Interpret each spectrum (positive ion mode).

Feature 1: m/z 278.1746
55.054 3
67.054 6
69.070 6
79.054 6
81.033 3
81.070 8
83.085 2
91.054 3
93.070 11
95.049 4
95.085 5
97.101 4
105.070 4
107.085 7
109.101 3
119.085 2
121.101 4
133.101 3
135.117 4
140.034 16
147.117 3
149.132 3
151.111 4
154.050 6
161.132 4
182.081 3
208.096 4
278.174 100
Mass differences fit C5H7NO3 to 149.132. Peaks explained: 140.034 C6H6NO3+, 93.070 C7H9+, 81.070 C6H9+. Ion C16H24NO3+, likely [M+H]+ of C16H23NO3; structure open. Confidence 0.82. RT = 6.8 min

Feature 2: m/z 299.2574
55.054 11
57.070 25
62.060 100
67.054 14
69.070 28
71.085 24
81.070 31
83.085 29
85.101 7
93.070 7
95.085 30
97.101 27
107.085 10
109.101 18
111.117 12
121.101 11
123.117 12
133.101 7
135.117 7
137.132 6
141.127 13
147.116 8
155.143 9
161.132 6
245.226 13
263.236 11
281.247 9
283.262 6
Mass differences fit 2 H2O to 263.236, 3 H2O to 245.226. Assigned ions: 95.085 C7H11+, 83.085 C6H11+, 81.070 C6H9+, 69.070 C5H9+. Ion C18H35O3+, likely [M+H]+ of C18H34O3; structure open. Class: Fatty Acyls. Confidence 0.82. RT = 6.9 min.
Candidates for C18H34O3 [M+H]+, with the chance of each: 0.46 9-Oxooctadecanoic acid, CCCCCCCCCC(=O)CCCCCCCC(=O)O | 0.05 10-Oxooctadecanoic acid, CCCCCCCCC(=O)CCCCCCCCC(=O)O | 0.04 FA 18:1+1O, CCCCCCCCC1OC1CCCCCCCC(=O)O | 0.45 other

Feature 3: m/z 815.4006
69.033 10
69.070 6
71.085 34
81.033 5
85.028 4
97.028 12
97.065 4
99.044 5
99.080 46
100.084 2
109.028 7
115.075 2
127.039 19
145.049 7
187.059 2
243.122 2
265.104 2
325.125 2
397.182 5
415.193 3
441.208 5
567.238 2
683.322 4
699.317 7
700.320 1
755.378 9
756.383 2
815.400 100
Mass differences fit C2H4O2 to 755.378. Ion C38H64NaO17+, likely [M+Na]+ of C38H64O17; structure open. Another ion of the same compound would help confirm this. Confidence 0.75. RT = 6.9 min

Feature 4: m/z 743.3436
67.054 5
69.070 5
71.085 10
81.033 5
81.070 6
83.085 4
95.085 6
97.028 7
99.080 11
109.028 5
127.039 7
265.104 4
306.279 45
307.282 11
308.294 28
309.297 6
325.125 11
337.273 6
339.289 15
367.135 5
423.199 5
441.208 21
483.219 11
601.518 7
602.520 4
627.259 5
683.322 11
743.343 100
Mass differences fit C2H4O2 to 683.322. Fragments: 483.219 C22H36NaO10+, 441.208 C20H34NaO9+, 339.289 C21H39O3+. Ion C34H56NaO16+, likely [M+Na]+ of C34H56O16; structure open. Class: Saccharolipids. Confidence 0.91. RT = 7.0 min

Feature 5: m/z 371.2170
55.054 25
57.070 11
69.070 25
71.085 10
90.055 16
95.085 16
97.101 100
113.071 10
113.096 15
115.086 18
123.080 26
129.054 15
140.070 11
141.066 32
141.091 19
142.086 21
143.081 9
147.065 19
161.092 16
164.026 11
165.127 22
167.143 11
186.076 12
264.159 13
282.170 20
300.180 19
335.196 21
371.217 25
Mass differences fit 2 H2O to 335.196. Ion formula probably C21H32NaO4+. Another ion of the same compound would help confirm this. Confidence 0.61. RT = 7.0 min

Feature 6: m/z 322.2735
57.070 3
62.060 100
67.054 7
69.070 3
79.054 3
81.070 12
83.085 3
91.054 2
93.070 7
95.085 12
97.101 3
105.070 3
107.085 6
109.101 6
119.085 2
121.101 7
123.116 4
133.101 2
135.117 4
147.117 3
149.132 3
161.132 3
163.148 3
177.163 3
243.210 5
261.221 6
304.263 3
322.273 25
Peaks explained: 95.085 C7H11+, 93.070 C7H9+, 81.070 C6H9+, 62.060 C2H8NO+. A weak lead: NAE 18:3, C20H35NO2, [M+H]+. Confidence 0.98. RT = 7.0 min

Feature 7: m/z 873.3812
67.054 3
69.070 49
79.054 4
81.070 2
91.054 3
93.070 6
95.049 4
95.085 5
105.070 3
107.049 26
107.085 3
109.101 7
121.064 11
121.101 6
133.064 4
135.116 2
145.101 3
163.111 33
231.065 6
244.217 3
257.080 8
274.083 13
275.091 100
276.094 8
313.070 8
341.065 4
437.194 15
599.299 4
Low-mass fragments fit 163.111 C11H15O+, 121.064 C8H9O+, 109.101 C8H13+, 107.049 C7H7O+, 69.070 C5H9+. Formula: undetermined. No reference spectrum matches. RT = 7.1 min

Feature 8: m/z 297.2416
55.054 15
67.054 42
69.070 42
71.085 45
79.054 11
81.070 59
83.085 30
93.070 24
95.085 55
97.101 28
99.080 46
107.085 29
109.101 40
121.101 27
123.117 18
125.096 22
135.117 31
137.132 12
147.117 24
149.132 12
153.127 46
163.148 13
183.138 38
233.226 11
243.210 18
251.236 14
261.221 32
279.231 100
Mass differences fit H2O to 279.231, 2 H2O to 261.221, CH2O2 to 251.236, 3 H2O to 243.210. Main product ions: 279.231 C18H31O2+, 81.070 C6H9+. Likely the lipid FA 18:2;O (C18H32O3, [M+H]+). Confidence 0.74. RT = 7.1 min

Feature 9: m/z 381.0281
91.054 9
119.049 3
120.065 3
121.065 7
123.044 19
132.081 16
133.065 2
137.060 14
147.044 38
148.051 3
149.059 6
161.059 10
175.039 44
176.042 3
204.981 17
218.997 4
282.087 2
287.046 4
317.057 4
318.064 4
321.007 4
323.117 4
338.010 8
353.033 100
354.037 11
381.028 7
Mass differences fit CO to 353.033. Ion formula probably C18H15Cl2O5+. Confidence 0.65. RT = 7.1 min

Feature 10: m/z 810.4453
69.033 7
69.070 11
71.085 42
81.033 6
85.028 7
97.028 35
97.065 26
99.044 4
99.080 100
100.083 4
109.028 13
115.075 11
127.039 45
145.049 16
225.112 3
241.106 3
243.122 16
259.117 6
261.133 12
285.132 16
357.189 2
Assigned ions: 127.039 C6H7O3+, 99.080 C6H11O+. Ion C38H68NO17+, likely [M+NH4]+ of C38H64O17; structure open. Class: Saccharolipids. Confidence 0.81. RT = 7.2 min

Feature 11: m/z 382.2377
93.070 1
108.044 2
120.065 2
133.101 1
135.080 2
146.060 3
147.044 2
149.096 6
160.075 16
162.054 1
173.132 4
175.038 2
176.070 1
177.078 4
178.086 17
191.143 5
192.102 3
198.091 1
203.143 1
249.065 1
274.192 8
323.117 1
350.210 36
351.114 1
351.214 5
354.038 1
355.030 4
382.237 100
Ion formula probably C24H32NO3+. This scan alone may not settle the call. Confidence 0.87. RT = 7.2 min.
Candidates for C24H33NO4 [M+H-H2O]+, with the chance of each: 0.27 Altersetin, CC=CC=CC1C=CC2CC(C)CCC2C1(C)C(O)=C1C(=O)NC(C(C)O)C1=O | 0.73 other

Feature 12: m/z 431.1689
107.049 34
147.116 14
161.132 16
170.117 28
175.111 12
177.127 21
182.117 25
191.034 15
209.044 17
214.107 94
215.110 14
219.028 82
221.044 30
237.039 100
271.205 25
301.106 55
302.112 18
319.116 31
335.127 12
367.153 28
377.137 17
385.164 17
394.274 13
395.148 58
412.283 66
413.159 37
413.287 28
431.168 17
Mass differences fit H2O to 413.159, 2 H2O to 395.148, 3 H2O to 377.137, CH2O2 + H2O to 367.153. Fragments: 237.039 C11H9O6+, 219.028 C11H7O5+. Ion formula probably C23H27O8+. Confidence 0.85. RT = 7.3 min

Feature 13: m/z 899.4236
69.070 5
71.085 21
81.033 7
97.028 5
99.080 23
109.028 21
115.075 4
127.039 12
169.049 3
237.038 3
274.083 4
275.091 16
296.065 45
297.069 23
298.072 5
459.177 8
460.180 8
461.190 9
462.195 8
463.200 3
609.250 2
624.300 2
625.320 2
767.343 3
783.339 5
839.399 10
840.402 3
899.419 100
Low-mass fragments fit 127.039 C6H7O3+, 109.028 C6H5O2+, 99.080 C6H11O+, 81.033 C5H5O+, 71.085 C5H11+. Formula: undetermined. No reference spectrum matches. RT = 7.4 min

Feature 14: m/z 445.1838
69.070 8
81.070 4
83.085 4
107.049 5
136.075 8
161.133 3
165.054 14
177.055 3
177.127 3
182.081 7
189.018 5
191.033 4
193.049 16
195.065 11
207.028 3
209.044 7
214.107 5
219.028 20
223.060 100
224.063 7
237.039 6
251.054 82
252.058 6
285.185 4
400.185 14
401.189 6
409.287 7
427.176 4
Assigned ions: 251.054 C12H11O6+, 223.060 C11H11O5+. Ion C24H29O8+, likely [M+H]+ of C24H28O8; structure open. Confidence 0.85. RT = 7.4 min

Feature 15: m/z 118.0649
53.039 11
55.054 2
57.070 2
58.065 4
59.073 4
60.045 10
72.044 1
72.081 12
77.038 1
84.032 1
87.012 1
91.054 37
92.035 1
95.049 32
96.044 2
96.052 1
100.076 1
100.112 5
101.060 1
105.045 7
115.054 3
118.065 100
Mass differences fit HCN to 91.054. The ion is C8H8N+. This scan alone may not settle the call. RT = 7.5 min

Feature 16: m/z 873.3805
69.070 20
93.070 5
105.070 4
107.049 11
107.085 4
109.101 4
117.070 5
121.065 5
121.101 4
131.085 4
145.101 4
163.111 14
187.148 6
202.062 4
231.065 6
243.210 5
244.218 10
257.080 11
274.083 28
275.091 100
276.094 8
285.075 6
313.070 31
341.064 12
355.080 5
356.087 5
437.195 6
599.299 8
Low-mass fragments fit 163.111 C11H15O+, 117.070 C9H9+, 107.049 C7H7O+, 93.070 C7H9+, 69.070 C5H9+. Formula: undetermined. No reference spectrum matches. RT = 7.5 min

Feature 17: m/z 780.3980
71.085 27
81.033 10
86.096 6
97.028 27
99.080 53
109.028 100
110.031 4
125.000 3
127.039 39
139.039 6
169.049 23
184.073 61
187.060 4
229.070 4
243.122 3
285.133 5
Low-mass fragments fit 127.039 C6H7O3+, 109.028 C6H5O2+, 99.080 C6H11O+, 97.028 C5H5O2+, 71.085 C5H11+. Formula: undetermined. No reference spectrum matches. RT = 7.5 min

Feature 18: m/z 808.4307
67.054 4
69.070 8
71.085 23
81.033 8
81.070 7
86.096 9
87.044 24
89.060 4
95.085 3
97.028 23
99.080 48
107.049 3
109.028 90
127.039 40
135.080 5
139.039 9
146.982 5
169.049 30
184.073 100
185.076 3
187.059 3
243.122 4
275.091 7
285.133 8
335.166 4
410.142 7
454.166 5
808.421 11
Low-mass fragments fit 169.049 C8H9O4+, 127.039 C6H7O3+, 109.028 C6H5O2+, 99.080 C6H11O+, 87.044 C4H7O2+. Formula: undetermined. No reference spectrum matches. RT = 7.5 min

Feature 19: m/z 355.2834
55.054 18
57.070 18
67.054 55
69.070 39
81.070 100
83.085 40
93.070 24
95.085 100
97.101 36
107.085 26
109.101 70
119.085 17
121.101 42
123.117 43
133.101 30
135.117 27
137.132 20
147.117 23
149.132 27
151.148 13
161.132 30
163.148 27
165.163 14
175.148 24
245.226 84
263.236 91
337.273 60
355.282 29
Mass differences fit H2O to 337.273. Ion C21H39O4+, likely [M+H]+ of C21H38O4; structure open. Confidence 0.97. RT = 7.5 min

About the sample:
Organism: Alternaria
Acquired on: Q Exactive
Study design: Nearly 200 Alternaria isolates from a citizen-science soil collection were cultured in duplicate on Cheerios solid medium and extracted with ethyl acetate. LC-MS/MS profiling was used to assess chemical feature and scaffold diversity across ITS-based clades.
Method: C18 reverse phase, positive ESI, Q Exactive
Extract: ethyl acetate
Time: 3 weeks
Material: fungal culture extract
Study: Chemical and Genetic Fungal Diversity
Accession: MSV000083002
